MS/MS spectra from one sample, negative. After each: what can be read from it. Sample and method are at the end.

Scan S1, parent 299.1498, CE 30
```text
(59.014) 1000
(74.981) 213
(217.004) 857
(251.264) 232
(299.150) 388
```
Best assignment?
Ion formula probably C15H23O6-. A better scan would help confirm this. The spectrum may be mixed. tR 20.8 min.

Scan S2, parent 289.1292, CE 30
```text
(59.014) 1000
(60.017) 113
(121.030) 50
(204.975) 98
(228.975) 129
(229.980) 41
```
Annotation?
Ion formula probably C13H21O7-. Another ion of the same compound would help confirm this. Confidence 0.82. The spectrum may be mixed. tR 20.8 min.
Assigned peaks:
  m/z 59.014 C2H3O2-
  m/z 121.030 C7H5O2-

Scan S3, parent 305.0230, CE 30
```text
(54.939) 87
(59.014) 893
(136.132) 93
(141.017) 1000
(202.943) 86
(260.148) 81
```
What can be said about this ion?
Reads as salt cluster ion (C8H12O8Na3-). A better scan would help confirm this. Confidence 0.95. The spectrum may be mixed. tR 20.8 min.

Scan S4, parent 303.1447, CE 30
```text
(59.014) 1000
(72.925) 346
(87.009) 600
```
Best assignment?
Ion formula probably C14H23O7-. Confidence 0.87. The spectrum may be mixed. tR 20.8 min.
Assigned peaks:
  m/z 59.014 C2H3O2-
  m/z 87.009 C3H3O3-

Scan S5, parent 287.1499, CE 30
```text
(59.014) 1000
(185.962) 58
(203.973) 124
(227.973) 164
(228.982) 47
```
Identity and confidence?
Ion formula probably C14H23O6-. Confidence 0.57. The spectrum may be mixed. tR 20.8 min.
Assigned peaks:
  m/z 59.014 C2H3O2-

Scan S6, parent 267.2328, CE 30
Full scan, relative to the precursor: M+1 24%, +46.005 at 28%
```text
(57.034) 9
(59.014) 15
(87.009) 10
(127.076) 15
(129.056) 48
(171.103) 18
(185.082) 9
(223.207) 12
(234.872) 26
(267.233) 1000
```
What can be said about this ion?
Ion formula probably C17H31O2-. A better scan would help confirm this. tR 20.8 min.

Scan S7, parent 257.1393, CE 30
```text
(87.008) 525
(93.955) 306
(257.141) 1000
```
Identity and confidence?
Composition C13H21O5-; not identified further. A better scan would help confirm this. Confidence 0.95. The spectrum may be mixed. tR 20.8 min.
Assigned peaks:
  m/z 87.008 C3H3O3-
  m/z 257.141 C13H21O5- (precursor)

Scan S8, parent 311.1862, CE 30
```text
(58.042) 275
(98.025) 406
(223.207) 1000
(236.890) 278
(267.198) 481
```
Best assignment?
Ion C17H27O5-, likely [M-H]- of C17H28O5; structure open. Confidence 0.72. The spectrum may be mixed. tR 20.8 min.
Ranked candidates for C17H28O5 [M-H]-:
  COC(C)(C)CCCC(C)CC=C(C(=O)O)C(C)=CC(=O)O, p=0.36
  5-oxo-2-(1-oxododecan-2-yl)oxolane-2-carboxylic acid, CCCCCCCCCCC(C=O)C1(C(=O)O)CCC(=O)O1, p=0.03
  other, p=0.61
Assigned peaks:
  m/z 223.207 C15H27O-

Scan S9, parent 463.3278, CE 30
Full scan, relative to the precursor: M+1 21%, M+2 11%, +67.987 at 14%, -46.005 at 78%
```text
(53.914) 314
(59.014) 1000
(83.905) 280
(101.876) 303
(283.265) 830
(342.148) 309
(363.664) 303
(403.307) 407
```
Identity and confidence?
Composition C24H47O8-; not identified further. A better scan would help confirm this. tR 20.8 min.

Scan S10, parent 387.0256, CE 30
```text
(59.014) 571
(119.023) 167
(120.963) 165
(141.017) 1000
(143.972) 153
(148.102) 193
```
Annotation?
Reads as salt cluster ion (C10H15O10Na4-). A better scan would help confirm this. Confidence 0.79. The spectrum may be mixed. tR 20.8 min.

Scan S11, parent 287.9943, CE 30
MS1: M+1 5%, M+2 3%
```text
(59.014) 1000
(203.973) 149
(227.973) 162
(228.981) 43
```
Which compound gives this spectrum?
Mass differences fit C2H4O2 to 227.973. Candidate ion formulas, none certain: C8H8N3O5P2- 0.56. Top candidate: [M-H]- of C8H9N3O5P2. Under C8H8N3O5P2-: main product ions: 227.973 C6H4N3O3P2-, 203.973 C4H4N3O3P2-, 59.014 C2H3O2-. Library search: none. tR 20.8 min.

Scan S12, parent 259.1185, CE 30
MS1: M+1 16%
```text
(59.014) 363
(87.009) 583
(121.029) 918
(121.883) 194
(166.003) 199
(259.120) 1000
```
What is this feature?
Ion formula probably C12H19O6-. Confidence 0.86. tR 20.8 min.
Ranked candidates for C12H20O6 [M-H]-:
  8-[(2S,4S)-2,4-dihydroxy-3-oxooxolan-2-yl]octanoic acid, O=C(O)CCCCCCCC1(O)OCC(O)C1=O, p=0.09
  2,4-dihydroxy-2,4-dimethyl-3,5-dioxodecanoic acid, CCCCCC(=O)C(C)(O)C(=O)C(C)(O)C(=O)O, p=0.03
  1-(6-acetyl-3,4,5-trimethoxyoxan-2-yl)ethanone, COC1C(C(C)=O)OC(C(C)=O)C(OC)C1OC, p=0.03
  other, p=0.85
Assigned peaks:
  m/z 59.014 C2H3O2-
  m/z 87.009 C3H3O3-
  m/z 121.029 C7H5O2-
  m/z 259.120 C12H19O6- (precursor)

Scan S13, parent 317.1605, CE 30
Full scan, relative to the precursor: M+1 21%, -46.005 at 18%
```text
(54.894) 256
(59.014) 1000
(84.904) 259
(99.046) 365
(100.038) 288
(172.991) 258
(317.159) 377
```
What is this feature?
Composition C15H25O7-; not identified further. A better scan would help confirm this. Confidence 0.96. tR 20.8 min.
Assigned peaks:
  m/z 59.014 C2H3O2-
  m/z 99.046 C5H7O2-
  m/z 317.159 C15H25O7- (precursor)

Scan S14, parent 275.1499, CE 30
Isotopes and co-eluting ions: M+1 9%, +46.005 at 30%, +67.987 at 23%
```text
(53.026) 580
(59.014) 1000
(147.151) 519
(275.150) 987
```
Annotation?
Composition C13H23O6-; not identified further. A better scan would help confirm this. tR 20.8 min.

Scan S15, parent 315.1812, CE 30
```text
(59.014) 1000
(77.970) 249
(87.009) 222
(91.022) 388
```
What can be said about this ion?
Composition C16H27O6-; not identified further. A better scan would help confirm this. Confidence 0.93. The spectrum may be mixed. tR 20.8 min.
Assigned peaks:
  m/z 59.014 C2H3O2-
  m/z 87.009 C3H3O3-

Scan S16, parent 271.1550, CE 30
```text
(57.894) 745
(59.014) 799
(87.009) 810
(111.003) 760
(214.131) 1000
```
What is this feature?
Ion formula probably C14H23O5-. A better scan would help confirm this. The spectrum may be mixed. tR 20.8 min.

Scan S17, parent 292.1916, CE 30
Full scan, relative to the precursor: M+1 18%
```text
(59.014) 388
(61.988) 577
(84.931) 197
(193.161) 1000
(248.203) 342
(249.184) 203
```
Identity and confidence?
Composition C17H26NO3-; not identified further. A better scan would help confirm this. Confidence 0.91. tR 20.8 min.
Assigned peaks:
  m/z 59.014 C2H3O2-
  m/z 193.161 C13H21O-
  m/z 248.203 C16H26NO-

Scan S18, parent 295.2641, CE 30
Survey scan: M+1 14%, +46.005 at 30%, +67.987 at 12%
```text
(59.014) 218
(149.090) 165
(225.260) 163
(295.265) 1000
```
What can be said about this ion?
Composition C19H35O2-; not identified further. A better scan would help confirm this. tR 20.8 min.

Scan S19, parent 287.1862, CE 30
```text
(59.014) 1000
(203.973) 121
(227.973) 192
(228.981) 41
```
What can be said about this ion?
Ion formula probably C15H27O5-. Another ion of the same compound would help confirm this. Confidence 0.76. The spectrum may be mixed. tR 20.8 min.
Assigned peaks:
  m/z 59.014 C2H3O2-

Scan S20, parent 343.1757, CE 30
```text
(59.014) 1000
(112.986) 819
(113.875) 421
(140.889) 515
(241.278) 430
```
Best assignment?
Ion formula probably C17H27O7-. Some main peaks are unassigned, so the spectrum may be mixed. The spectrum may be mixed. tR 20.8 min.

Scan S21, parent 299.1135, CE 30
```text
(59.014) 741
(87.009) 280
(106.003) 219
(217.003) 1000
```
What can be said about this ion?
Ion formula probably C14H19O7-. A better scan would help confirm this. The spectrum may be mixed. tR 20.8 min.

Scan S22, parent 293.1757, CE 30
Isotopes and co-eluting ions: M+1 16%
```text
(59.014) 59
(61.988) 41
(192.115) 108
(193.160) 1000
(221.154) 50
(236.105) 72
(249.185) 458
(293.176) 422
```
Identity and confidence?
Ion C17H25O4-, likely [M-H]- of C17H26O4; structure open. Confidence 0.83. tR 20.8 min.
Assigned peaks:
  m/z 59.014 C2H3O2-
  m/z 192.115 C12H16O2-•
  m/z 193.160 C13H21O-
  m/z 221.154 C14H21O2-
  m/z 293.176 C17H25O4- (precursor)

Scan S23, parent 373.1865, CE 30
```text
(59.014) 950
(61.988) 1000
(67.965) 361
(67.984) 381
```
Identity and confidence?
Ion formula probably C18H29O8-. A better scan would help confirm this. Some main peaks are unassigned, so the spectrum may be mixed. The spectrum may be mixed. tR 20.8 min.

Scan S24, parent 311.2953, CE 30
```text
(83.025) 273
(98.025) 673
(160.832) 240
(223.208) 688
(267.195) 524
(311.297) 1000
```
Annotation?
Composition C20H39O2-; not identified further. A better scan would help confirm this. The spectrum may be mixed. tR 20.8 min.

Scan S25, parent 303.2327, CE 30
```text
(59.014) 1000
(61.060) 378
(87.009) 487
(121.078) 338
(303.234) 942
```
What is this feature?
Composition C20H31O2-; not identified further. A better scan would help confirm this. The spectrum may be mixed. tR 20.8 min.

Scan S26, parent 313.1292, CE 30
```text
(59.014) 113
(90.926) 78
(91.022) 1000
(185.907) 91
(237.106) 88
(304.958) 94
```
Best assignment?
Ion formula probably C15H21O7-. Another ion of the same compound would help confirm this. Some main peaks are unassigned, so the spectrum may be mixed. The spectrum may be mixed. tR 20.8 min.

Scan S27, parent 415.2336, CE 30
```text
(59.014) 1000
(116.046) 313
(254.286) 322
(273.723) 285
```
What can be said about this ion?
Composition C21H35O8-; not identified further. A better scan would help confirm this. Confidence 0.97. The spectrum may be mixed. tR 20.8 min.
Assigned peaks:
  m/z 59.014 C2H3O2-

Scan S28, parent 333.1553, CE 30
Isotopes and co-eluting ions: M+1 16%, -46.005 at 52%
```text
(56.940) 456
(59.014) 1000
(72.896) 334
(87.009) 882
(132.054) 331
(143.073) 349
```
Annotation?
Ion formula probably C15H25O8-. A better scan would help confirm this. Confidence 0.90. tR 20.8 min.
Assigned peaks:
  m/z 59.014 C2H3O2-
  m/z 87.009 C3H3O3-

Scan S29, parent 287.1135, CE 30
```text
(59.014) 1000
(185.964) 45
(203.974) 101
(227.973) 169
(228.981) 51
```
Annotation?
Ion formula probably C13H19O7-. Confidence 0.56. The spectrum may be mixed. tR 20.8 min.
Assigned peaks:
  m/z 59.014 C2H3O2-

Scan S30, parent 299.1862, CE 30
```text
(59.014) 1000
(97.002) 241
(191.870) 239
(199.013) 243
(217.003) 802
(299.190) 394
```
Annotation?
Ion formula probably C16H27O5-. A better scan would help confirm this. The spectrum may be mixed. tR 20.8 min.

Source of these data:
Species: Caenorhabditis elegans
Instrument: Thermo Orbitrap ID-X Tribrid
Genotype: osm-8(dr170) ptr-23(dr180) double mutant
Medium: NGM plates with OP50, 51 mM NaCl
Method: negative mode lipidomics, C18
Material: whole worms (day 1 adults)
Time: day 1 adult
This injection: sample source: C.Elegans tissue
Data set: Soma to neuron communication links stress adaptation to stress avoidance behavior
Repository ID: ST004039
